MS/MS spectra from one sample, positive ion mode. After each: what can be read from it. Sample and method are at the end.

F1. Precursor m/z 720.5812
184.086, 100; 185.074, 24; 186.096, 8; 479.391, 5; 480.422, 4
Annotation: Best ion formula, uncertain: C40H81NO7P+. What was isolated is the M+2 isotope of that ion. Eluted at 21.4 min.

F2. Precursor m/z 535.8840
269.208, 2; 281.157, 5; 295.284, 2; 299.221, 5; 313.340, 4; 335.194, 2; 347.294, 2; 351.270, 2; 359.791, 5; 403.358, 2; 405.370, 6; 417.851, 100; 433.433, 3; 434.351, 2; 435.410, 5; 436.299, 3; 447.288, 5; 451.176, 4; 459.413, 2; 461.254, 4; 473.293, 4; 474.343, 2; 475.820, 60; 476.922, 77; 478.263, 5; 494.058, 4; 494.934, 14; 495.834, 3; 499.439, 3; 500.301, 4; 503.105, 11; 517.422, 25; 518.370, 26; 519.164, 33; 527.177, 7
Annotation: Reads as inorganic or metal-containing ion. A better scan would help confirm this. Eluted at 30.9 min.

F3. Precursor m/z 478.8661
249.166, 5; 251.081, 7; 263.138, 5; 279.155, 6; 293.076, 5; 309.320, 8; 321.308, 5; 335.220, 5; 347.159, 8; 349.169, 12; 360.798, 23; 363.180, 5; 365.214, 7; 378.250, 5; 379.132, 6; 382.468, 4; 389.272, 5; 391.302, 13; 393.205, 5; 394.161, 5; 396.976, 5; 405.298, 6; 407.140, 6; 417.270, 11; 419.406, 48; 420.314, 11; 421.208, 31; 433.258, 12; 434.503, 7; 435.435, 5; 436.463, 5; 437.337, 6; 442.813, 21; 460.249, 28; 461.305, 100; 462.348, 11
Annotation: Reads as inorganic or metal-containing ion. A better scan would help confirm this. Eluted at 30.2 min.

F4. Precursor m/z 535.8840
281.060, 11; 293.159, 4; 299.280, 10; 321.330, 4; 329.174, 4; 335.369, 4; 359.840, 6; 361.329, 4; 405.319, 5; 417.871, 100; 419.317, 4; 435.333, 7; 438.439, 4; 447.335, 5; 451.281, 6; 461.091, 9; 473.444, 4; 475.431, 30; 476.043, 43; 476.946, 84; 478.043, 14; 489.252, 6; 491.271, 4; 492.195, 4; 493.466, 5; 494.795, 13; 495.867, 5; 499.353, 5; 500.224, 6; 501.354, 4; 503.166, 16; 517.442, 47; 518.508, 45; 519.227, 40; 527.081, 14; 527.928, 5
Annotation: Reads as inorganic or metal-containing ion. A better scan would help confirm this. Eluted at 33.9 min.

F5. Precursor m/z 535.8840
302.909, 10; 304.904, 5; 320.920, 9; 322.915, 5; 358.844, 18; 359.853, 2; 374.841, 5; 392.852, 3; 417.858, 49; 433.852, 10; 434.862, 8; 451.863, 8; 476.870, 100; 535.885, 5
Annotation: Reads as inorganic or metal-containing ion. Eluted at 32.6 min.

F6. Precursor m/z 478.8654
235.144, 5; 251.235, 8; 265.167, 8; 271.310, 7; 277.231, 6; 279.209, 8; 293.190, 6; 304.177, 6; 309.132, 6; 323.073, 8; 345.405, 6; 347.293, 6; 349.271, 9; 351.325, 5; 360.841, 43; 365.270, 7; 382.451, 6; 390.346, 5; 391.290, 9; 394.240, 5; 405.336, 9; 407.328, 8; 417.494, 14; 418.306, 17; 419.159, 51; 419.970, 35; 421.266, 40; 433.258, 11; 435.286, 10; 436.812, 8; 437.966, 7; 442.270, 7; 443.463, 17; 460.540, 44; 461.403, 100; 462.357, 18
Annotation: Reads as inorganic or metal-containing ion. A better scan would help confirm this. Eluted at 29.8 min.

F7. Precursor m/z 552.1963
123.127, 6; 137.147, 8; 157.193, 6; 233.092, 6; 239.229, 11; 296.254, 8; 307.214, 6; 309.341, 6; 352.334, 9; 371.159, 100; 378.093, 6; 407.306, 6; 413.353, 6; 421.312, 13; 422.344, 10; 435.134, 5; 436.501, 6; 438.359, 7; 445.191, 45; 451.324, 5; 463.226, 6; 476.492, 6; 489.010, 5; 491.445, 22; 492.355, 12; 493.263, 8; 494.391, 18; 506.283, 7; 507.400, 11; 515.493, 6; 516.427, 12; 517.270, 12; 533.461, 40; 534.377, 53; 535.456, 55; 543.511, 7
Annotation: Reads as siloxane background ion. A better scan would help confirm this. Eluted at 14.3 min.

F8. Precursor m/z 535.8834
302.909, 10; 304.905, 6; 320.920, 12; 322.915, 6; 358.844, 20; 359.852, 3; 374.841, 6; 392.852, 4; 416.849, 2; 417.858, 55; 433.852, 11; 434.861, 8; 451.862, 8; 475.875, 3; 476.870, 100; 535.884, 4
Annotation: Reads as inorganic or metal-containing ion. Eluted at 31.5 min.

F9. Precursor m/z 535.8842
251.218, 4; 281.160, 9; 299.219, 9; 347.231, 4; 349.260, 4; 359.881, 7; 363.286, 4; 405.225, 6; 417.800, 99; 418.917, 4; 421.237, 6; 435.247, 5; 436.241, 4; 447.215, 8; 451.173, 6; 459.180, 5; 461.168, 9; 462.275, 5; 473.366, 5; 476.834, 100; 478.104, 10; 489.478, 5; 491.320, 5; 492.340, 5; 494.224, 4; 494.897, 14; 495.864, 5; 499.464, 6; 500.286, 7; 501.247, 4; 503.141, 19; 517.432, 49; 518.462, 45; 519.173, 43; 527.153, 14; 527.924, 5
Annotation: Reads as inorganic or metal-containing ion. A better scan would help confirm this. Eluted at 33.0 min.

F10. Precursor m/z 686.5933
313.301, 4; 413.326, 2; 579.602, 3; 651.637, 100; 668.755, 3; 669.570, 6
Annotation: Best ion formula, uncertain: C40H80NO7+. A better scan would help confirm this. Much of the strong signal is not assigned to this ion. Eluted at 24.2 min.

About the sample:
Organism or sample type: Homo sapiens
Instrument: LTQ Velos ETD
Study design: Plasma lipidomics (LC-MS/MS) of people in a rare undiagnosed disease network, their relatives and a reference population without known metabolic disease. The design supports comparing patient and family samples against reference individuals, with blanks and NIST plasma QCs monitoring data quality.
Method: LC-MS/MS lipidomics positive mode
Material: blood plasma
Clinical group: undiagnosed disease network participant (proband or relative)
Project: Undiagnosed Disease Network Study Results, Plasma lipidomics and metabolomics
